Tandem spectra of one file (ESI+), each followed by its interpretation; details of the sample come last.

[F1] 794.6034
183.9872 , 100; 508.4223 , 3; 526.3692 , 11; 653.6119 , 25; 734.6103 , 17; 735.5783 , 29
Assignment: Tentative composition C46H85NO7P+. RT = 57.5 min

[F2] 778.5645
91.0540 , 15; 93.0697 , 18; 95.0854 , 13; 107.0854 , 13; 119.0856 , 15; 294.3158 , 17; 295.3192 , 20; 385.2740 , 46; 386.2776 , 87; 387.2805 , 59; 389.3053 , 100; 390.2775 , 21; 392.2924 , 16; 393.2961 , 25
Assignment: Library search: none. Formula: undetermined. By mass alone: 119.0856 C9H11+, 107.0854 C8H11+, 95.0854 C7H11+, 93.0697 C7H9+, 91.0540 C7H7+. Commonly read as 91.0540 (benzyl or tropylium), though other structures fit. RT = 57.5 min

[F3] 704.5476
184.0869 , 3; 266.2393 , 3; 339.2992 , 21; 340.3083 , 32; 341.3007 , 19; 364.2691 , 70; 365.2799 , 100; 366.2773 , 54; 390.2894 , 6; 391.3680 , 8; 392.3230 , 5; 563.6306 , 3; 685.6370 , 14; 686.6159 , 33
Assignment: Tentative composition C39H77NO7P+. What was isolated is the M+2 isotope of that ion. RT = 57.5 min

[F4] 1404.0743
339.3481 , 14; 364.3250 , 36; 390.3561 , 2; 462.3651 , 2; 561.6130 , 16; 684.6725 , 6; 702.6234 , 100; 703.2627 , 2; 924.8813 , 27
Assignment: Tentative composition C78H153N2O14P2+. Another ion of the same compound would help confirm this. Much of the strong signal is not assigned to this ion. RT = 57.5 min

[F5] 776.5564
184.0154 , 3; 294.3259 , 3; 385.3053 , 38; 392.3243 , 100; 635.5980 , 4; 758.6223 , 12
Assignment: Composition C45H79NO7P+; not identified further. A better scan would help confirm this. Much of the strong signal is not assigned to this ion. RT = 57.8 min

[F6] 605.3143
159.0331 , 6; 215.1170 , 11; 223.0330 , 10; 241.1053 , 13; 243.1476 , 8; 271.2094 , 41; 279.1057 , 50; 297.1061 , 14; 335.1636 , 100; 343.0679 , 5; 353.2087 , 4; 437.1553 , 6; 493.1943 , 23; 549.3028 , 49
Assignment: Composition C33H51O6P2+; not identified further. A better scan would help confirm this. RT = 57.8 min

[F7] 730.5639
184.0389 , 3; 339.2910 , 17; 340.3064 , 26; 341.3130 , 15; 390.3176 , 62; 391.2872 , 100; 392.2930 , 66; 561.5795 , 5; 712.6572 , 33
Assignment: A weak lead: PE O-36:3, C41H78NO7P, [M+H]+. What was isolated is the M+2 isotope of that ion. RT = 57.8 min

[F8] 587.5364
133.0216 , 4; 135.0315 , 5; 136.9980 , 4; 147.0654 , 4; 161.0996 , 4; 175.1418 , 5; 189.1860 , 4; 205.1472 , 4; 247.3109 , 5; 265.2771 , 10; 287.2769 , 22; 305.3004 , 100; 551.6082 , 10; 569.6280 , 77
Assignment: Tentative composition C39H71O3+. A better scan would help confirm this. Much of the strong signal is not assigned to this ion. RT = 57.9 min

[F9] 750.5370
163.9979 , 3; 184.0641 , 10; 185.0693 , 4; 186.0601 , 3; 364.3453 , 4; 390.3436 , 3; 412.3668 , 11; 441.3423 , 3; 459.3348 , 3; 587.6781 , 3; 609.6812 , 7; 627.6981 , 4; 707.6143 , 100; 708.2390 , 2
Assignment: Composition C41H78NNaO7P+; not identified further. Another ion of the same compound would help confirm this. Much of the strong signal is not assigned to this ion. RT = 57.9 min

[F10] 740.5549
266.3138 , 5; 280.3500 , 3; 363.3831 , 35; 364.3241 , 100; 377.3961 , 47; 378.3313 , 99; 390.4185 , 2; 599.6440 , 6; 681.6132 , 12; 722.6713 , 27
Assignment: Composition C42H79NO7P+; not identified further. A better scan would help confirm this. RT = 58.0 min

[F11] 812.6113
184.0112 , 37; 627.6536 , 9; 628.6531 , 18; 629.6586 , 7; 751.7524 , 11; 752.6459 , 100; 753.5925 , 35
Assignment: Tentative composition C46H87NO8P+. A better scan would help confirm this. RT = 58.0 min

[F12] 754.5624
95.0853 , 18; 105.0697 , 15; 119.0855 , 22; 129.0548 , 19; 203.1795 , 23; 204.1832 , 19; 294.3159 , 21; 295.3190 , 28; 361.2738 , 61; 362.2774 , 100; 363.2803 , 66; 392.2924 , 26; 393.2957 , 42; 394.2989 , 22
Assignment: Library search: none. Formula: undetermined. By mass alone: 129.0548 C6H9O3+, 119.0855 C9H11+, 105.0697 C8H9+, 95.0853 C7H11+. RT = 58.3 min

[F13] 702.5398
266.3044 , 2; 339.3258 , 30 C22H43O2+; 364.2974 , 100 C19H43NO3P+; 390.3259 , 3; 392.3441 , 8; 684.6288 , 12
Assignment: C39H77NO7P+; most likely C39H76NO7P as [M+H]+. No structure assigned. A better scan would help confirm this. RT = 58.4 min

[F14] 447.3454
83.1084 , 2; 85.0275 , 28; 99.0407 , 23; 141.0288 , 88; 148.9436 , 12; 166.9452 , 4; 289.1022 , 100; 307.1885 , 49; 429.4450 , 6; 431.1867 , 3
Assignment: Tentative composition C28H47O4+. A better scan would help confirm this. Much of the strong signal is not assigned to this ion. RT = 58.6 min

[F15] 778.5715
294.3200 , 3; 387.3217 , 46; 392.3149 , 100 C24H42NO3+; 418.3376 , 6; 510.3159 , 2; 637.6423 , 6; 760.6001 , 13
Assignment: Composition C45H81NO7P+; not identified further. Class: Glycerophospholipids. A better scan would help confirm this. RT = 58.6 min

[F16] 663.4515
439.2038 , 13 C26H32O4P+; 495.2662 , 100 C30H40O4P+ (C12H24 lost); 551.3289 , 87 C34H48O4P+ (C8H16 lost); 607.3915 , 27 C38H56O4P+ (C4H8 lost); 663.4545 , 3 C42H64O4P+ precursor
Assignment: Likely Tris(2,4-di-tert-butylphenyl)phosphate, CC(C)(C)c1ccc(OP(=O)(Oc2ccc(C(C)(C)C)cc2C(C)(C)C)Oc2ccc(C(C)(C)C)cc2C(C)(C)C)c(C(C)(C)C)c1 or a close isomer (C42H63O4P, [M+H]+). Class: Organic phosphoric acids and derivatives. RT = 58.6 min.
Structure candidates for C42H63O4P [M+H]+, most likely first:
- Tris(2,4-di-tert-butylphenyl)phosphate, CC(C)(C)c1ccc(OP(=O)(Oc2ccc(C(C)(C)C)cc2C(C)(C)C)Oc2ccc(C(C)(C)C)cc2C(C)(C)C)c(C(C)(C)C)c1 0.40
- tris(3,5-ditert-butylphenyl) phosphate, CC(C)(C)c1cc(OP(=O)(Oc2cc(C(C)(C)C)cc(C(C)(C)C)c2)Oc2cc(C(C)(C)C)cc(C(C)(C)C)c2)cc(C(C)(C)C)c1 0.04
- other 0.56

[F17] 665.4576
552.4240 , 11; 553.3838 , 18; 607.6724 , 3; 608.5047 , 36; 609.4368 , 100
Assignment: Tentative composition C42H64O4P+. What was isolated is the M+2 isotope of that ion. RT = 58.7 min

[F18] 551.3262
282.2798 , 3; 296.2954 , 3; 327.0784 , 4; 383.1415 , 28 C22H24O4P+ (C12H24 lost); 439.2039 , 82 C26H32O4P+ (C8H16 lost); 495.2664 , 100 C30H40O4P+ (C4H8 lost); 551.3295 , 4 C34H48O4P+ precursor
Assignment: Tentatively bis(2,4-ditert-butylphenyl) phenyl phosphate, CC(C)(C)c1ccc(OP(=O)(Oc2ccccc2)Oc2ccc(C(C)(C)C)cc2C(C)(C)C)c(C(C)(C)C)c1 (C34H47O4P, [M+H]+). RT = 58.8 min.
Structure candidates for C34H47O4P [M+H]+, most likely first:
- bis(2,4-ditert-butylphenyl) phenyl phosphate, CC(C)(C)c1ccc(OP(=O)(Oc2ccccc2)Oc2ccc(C(C)(C)C)cc2C(C)(C)C)c(C(C)(C)C)c1 0.55
- other 0.45

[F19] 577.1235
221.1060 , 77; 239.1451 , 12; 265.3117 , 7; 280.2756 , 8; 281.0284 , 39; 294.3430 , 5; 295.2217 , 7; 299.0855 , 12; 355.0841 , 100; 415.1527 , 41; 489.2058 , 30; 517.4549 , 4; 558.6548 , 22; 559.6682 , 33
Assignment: Reads as siloxane background ion. A better scan would help confirm this. RT = 58.8 min

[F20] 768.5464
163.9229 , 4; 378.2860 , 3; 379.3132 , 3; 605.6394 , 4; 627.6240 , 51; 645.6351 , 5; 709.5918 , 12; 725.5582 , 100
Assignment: Composition C41H80NNaO8P+; not identified further. A better scan would help confirm this. Much of the strong signal is not assigned to this ion. RT = 58.8 min

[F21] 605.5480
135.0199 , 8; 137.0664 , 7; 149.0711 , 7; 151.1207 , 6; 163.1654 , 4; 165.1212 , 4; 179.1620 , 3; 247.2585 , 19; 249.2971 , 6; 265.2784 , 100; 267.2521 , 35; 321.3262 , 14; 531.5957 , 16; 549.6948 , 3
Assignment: Composition C39H73O4+; not identified further. A better scan would help confirm this. Much of the strong signal is not assigned to this ion. RT = 58.8 min

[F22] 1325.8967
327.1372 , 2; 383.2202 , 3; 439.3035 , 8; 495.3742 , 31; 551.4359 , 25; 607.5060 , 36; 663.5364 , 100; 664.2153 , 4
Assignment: Tentative composition C84H127O8P2+. Another ion of the same compound would help confirm this. Much of the strong signal is not assigned to this ion. RT = 58.8 min

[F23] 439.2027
327.0788 , 89 C18H16O4P+ (C8H16 lost); 328.0823 , 14; 383.1416 , 100 C22H24O4P+ (C4H8 lost); 384.1447 , 20; 439.2044 , 48 C26H32O4P+ precursor
Assignment: C26H32O4P+; most likely C26H31O4P as [M+H]+. No structure assigned. RT = 58.9 min.
Structure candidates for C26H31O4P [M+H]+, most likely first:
- bis(4-tert-butylphenyl) phenyl phosphate, CC(C)(C)c1ccc(OP(=O)(Oc2ccccc2)Oc2ccc(C(C)(C)C)cc2)cc1 0.30
- bis(2-tert-butylphenyl) phenyl phosphate, CC(C)(C)c1ccccc1OP(=O)(Oc1ccccc1)Oc1ccccc1C(C)(C)C 0.12
- (2,4-ditert-butylphenyl) diphenyl phosphate, CC(C)(C)c1ccc(OP(=O)(Oc2ccccc2)Oc2ccccc2)c(C(C)(C)C)c1 0.03
- other 0.55

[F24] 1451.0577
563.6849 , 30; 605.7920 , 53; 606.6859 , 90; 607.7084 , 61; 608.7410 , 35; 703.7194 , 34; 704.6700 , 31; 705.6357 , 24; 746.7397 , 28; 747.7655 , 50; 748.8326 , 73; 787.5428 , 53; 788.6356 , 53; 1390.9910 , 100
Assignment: Tentative composition C79H154NO17P2+. A better scan would help confirm this. Much of the strong signal is not assigned to this ion. RT = 58.9 min

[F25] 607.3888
383.1404 , 3; 439.2032 , 26 C26H32O4P+ (C12H24 lost); 495.2656 , 100 C30H40O4P+ (C8H16 lost); 551.3280 , 25 C34H48O4P+ (C4H8 lost)
Assignment: C38H56O4P+; most likely C38H55O4P as [M+H]+. No structure assigned. Class: Organic phosphoric acids and derivatives. RT = 58.9 min.
Structure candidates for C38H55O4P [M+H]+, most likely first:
- CC(C)(C)c1ccc(OP(=O)(Oc2ccc(C(C)(C)C)cc2C(C)(C)C)Oc2ccc(C(C)(C)C)cc2C(C)(C)C)cc1 (in silico) 0.16
- (2-tert-butylphenyl) bis(2,4-ditert-butylphenyl) phosphate, CC(C)(C)c1ccc(OP(=O)(Oc2ccccc2C(C)(C)C)Oc2ccc(C(C)(C)C)cc2C(C)(C)C)c(C(C)(C)C)c1 0.04
- other 0.80

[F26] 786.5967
184.0237 , 100 C7H6NO5+; 185.0390 , 2; 631.7229 , 2; 644.7054 , 7; 645.7089 , 17; 661.6796 , 3; 725.5582 , 4; 726.6307 , 19; 727.5847 , 8
Assignment: Tentative composition C44H85NO8P+. A better scan would help confirm this. RT = 59.0 min

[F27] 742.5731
184.0735 , 19 C5H15NO4P+; 292.3004 , 2; 306.3158 , 4; 325.2741 , 9 C20H37O3+; 337.2746 , 8 C21H37O3+; 339.2898 , 100 C21H39O3+; 353.3052 , 74 C22H41O3+; 365.3049 , 4 C23H41O3+; 367.3209 , 8 C23H43O3+; 390.2773 , 13 C20H41NO4P+; 404.2927 , 18 C21H43NO4P+; 537.5253 , 3; 683.4990 , 8 C39H72O7P+ (C3H9N lost); 742.5692 , 3 C42H81NO7P+ precursor
Assignment: Tentative composition C42H81NO7P+. RT = 59.2 min

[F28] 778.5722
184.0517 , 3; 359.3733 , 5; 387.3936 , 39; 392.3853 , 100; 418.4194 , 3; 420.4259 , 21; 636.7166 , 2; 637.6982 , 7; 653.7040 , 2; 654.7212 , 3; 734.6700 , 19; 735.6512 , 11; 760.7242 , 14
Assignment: Tentative composition C45H81NO7P+. Much of the strong signal is not assigned to this ion. RT = 59.6 min

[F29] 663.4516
439.2039 , 14 C26H32O4P+; 495.2661 , 100 C30H40O4P+ (C12H24 lost); 551.3287 , 72 C34H48O4P+ (C8H16 lost); 607.3914 , 19 C38H56O4P+ (C4H8 lost)
Assignment: Likely Tris(2,4-di-tert-butylphenyl)phosphate, CC(C)(C)c1ccc(OP(=O)(Oc2ccc(C(C)(C)C)cc2C(C)(C)C)Oc2ccc(C(C)(C)C)cc2C(C)(C)C)c(C(C)(C)C)c1 or a close isomer (C42H63O4P, [M+H]+). Class: Organic phosphoric acids and derivatives. RT = 59.7 min.
Structure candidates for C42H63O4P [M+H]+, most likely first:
- Tris(2,4-di-tert-butylphenyl)phosphate, CC(C)(C)c1ccc(OP(=O)(Oc2ccc(C(C)(C)C)cc2C(C)(C)C)Oc2ccc(C(C)(C)C)cc2C(C)(C)C)c(C(C)(C)C)c1 0.40
- tris(3,5-ditert-butylphenyl) phosphate, CC(C)(C)c1cc(OP(=O)(Oc2cc(C(C)(C)C)cc(C(C)(C)C)c2)Oc2cc(C(C)(C)C)cc(C(C)(C)C)c2)cc(C(C)(C)C)c1 0.04
- other 0.56

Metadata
Source: Homo sapiens
Mass spectrometer: LTQ Orbitrap Velos
Preparation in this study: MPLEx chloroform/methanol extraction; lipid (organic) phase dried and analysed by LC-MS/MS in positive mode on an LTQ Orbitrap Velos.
Material: Calu-3 2B4 cells
Method: lipidomics, positive mode
Treatment: MERS-CoV delta4b mutant infection
Time: 12 hours
Study: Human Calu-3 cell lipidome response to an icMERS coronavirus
